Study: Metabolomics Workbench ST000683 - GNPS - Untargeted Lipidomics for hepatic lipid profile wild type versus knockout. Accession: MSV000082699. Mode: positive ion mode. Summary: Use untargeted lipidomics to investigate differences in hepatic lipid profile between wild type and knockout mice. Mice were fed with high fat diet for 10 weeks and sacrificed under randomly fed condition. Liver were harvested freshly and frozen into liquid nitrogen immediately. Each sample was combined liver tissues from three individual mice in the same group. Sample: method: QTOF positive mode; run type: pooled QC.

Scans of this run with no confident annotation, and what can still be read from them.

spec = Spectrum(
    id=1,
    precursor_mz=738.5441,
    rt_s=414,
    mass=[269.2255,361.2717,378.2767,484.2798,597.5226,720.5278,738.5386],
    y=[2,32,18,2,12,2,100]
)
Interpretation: Composition C42H77NO7P+; not identified further.

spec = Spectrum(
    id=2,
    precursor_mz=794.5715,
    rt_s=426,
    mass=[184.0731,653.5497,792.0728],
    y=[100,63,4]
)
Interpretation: Best ion formula, uncertain: C45H81NO8P+. Confidence 0.89.
Peaks: m/z 184.0731 C5H15NO4P+; m/z 653.5497 C43H73O4+

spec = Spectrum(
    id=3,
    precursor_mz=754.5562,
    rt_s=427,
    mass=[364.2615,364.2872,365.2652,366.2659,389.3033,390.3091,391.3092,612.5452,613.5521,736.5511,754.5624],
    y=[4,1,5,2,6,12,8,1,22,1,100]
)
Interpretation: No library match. Tentative formulas, best first: C41H76N3O9+, score 0.09.

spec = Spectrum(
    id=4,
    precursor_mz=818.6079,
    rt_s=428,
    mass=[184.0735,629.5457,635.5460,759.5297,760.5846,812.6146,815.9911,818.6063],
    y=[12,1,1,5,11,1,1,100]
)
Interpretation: Probably PC O-40:7, C48H84NO7P, as [M+H]+. Confidence 0.83.
Peaks: m/z 184.0735 C5H15NO4P+; m/z 759.5297 C45H76O7P+ (C3H9N lost); m/z 818.6063 precursor

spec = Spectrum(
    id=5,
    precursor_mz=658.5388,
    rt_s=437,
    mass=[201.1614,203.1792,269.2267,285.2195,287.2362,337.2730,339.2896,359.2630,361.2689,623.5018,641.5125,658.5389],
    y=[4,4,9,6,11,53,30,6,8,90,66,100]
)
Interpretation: Best ion formula, uncertain: C41H72NO5+.
Peaks: m/z 203.1792 C15H23+; m/z 269.2267 C20H29+; m/z 287.2362 C20H31O+; m/z 337.2730 C21H37O3+; m/z 339.2896 C21H39O3+; m/z 623.5018 C41H67O4+ (H2O + NH3 lost); m/z 641.5125 C41H69O5+ (NH3 lost); m/z 658.5389 precursor

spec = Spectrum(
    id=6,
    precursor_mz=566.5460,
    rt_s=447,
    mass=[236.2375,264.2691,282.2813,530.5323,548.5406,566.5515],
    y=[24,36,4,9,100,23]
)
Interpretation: Tentatively the lipid Cer 36:1;O2 (C36H71NO3, [M+H]+). Confidence 0.65.
Peaks: m/z 236.2375 C16H30N+; m/z 264.2691 C18H34N+; m/z 530.5323 C36H68NO+ (2 H2O lost); m/z 548.5406 C36H70NO2+ (H2O lost); m/z 566.5515 precursor

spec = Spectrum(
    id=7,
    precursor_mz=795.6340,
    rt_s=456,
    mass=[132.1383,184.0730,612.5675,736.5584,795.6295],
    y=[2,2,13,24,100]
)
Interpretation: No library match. Formula: undetermined. Losses from the precursor: C3H9N to 736.5584. Small ions: 132.1383 C7H18NO+.

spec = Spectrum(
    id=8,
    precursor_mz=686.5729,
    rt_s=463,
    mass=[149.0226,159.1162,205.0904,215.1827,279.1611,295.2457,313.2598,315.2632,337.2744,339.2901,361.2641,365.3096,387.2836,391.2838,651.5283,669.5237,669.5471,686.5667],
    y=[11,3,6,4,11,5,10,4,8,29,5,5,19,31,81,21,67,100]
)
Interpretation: Best ion formula, uncertain: C43H76NO5+. Confidence 0.83.
Peaks: m/z 149.0226 C8H5O3+; m/z 159.1162 C12H15+; m/z 279.1611 C19H21NO+•; m/z 337.2744 C21H37O3+; m/z 339.2901 C21H39O3+; m/z 391.2838 C24H39O4+; m/z 669.5471 C43H73O5+ (NH3 lost); m/z 686.5667 precursor

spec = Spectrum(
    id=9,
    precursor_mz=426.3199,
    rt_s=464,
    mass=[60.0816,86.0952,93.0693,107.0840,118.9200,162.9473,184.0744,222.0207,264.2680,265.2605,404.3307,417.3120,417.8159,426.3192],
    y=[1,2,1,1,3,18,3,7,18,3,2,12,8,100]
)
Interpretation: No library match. Formula: undetermined. Losses from the precursor: C6H10O5 to 264.2680. Small ions: 93.0693 C7H9+.

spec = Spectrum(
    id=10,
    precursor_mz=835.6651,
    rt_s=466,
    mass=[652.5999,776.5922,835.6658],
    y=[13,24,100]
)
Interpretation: Probably SM 42:2;O2, C47H93N2O6P, as [M+Na]+. Confidence 0.82.
Peaks: m/z 776.5922 C44H84NNaO6P+ (C3H9N lost); m/z 835.6658 precursor

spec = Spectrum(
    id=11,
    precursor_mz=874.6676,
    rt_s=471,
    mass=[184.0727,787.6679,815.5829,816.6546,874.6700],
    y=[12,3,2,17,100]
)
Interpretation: Best ion formula, uncertain: C52H93NO7P+.

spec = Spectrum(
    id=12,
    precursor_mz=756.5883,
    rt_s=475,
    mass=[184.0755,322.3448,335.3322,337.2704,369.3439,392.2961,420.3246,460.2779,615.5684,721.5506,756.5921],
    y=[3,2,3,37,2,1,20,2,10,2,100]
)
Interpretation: Composition C43H83NO7P+; not identified further.

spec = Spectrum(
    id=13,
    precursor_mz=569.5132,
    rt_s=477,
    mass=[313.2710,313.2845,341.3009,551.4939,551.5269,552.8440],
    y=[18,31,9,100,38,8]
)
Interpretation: Composition C35H69O5+; not identified further. A better scan would help confirm this. Much of the strong signal is not assigned to this ion.

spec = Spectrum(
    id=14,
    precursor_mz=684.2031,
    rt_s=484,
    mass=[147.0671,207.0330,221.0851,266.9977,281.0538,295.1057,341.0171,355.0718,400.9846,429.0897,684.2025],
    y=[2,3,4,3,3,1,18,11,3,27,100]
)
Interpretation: Reads as siloxane background ion. Confidence 0.95.

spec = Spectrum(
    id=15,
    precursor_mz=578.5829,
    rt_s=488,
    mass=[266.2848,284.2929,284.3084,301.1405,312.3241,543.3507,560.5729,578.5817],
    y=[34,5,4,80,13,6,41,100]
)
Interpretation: Best ion formula, uncertain: C38H76NO2+. A better scan would help confirm this.

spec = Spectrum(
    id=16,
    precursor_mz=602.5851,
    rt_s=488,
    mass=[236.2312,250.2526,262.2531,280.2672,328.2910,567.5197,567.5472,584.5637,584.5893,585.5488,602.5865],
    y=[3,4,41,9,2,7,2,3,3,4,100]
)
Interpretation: Tentatively the lipid Cer 40:2;O2 (C40H77NO3, [M+H-H2O]+). Confidence 0.68.
Peaks: m/z 250.2526 C17H32N+; m/z 262.2531 C18H32N+; m/z 567.5472 C40H71O+ (H2O + NH3 lost); m/z 602.5865 precursor

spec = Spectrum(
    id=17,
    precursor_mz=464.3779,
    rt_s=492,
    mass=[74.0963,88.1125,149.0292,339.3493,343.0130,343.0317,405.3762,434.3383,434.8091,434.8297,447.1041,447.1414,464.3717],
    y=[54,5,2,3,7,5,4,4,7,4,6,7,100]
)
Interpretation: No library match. Formula: undetermined. Small ions: 88.1125 C5H14N+, 74.0963 C4H12N+.

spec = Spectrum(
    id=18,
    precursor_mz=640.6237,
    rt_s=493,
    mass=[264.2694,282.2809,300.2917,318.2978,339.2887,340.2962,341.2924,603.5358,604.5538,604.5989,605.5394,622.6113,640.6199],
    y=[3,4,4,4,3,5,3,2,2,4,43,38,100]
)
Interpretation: Composition C40H82NO4+; not identified further. Confidence 0.99.
Peaks: m/z 264.2694 C18H34N+; m/z 282.2809 C18H36NO+; m/z 300.2917 C18H38NO2+; m/z 339.2887 C21H39O3+; m/z 622.6113 C40H80NO3+ (H2O lost); m/z 640.6199 precursor

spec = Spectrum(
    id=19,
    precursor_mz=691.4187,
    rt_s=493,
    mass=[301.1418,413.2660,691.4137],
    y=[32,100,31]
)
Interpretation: Best ion formula, uncertain: C40H60NaO8+. Confidence 0.84.
Peaks: m/z 413.2660 C24H38NaO4+; m/z 691.4137 precursor

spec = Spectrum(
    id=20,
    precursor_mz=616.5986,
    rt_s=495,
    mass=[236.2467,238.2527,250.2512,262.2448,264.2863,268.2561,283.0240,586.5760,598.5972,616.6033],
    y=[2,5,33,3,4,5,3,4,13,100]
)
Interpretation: Best ion formula, uncertain: C41H78NO2+. A better scan would help confirm this.

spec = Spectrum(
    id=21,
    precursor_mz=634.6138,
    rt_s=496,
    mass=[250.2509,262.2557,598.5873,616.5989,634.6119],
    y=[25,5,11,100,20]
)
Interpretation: Composition C41H80NO3+; not identified further. A better scan would help confirm this.

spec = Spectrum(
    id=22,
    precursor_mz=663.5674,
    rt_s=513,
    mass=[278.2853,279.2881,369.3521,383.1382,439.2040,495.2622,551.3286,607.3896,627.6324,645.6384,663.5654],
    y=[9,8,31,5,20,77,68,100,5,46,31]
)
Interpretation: Best ion formula, uncertain: C45H75O3+. A better scan would help confirm this.

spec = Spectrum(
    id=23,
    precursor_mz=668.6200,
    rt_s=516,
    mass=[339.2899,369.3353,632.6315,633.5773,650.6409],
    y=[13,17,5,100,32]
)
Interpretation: Composition C41H82NO5+; not identified further. A better scan would help confirm this.

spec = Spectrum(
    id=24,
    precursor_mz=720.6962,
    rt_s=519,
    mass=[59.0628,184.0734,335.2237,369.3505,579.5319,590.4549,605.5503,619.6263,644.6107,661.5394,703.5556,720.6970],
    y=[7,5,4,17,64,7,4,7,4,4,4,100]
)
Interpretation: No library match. Tentative formulas, best first: C45H90N3O3+, score 0.37.

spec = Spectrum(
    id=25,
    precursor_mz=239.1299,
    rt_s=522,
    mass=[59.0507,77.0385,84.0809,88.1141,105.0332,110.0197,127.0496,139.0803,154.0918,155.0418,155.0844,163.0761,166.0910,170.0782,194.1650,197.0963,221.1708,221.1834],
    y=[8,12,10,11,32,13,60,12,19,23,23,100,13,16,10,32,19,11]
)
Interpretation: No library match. Formula: undetermined. Small ions: 84.0809 C5H10N+, 77.0385 C6H5+.
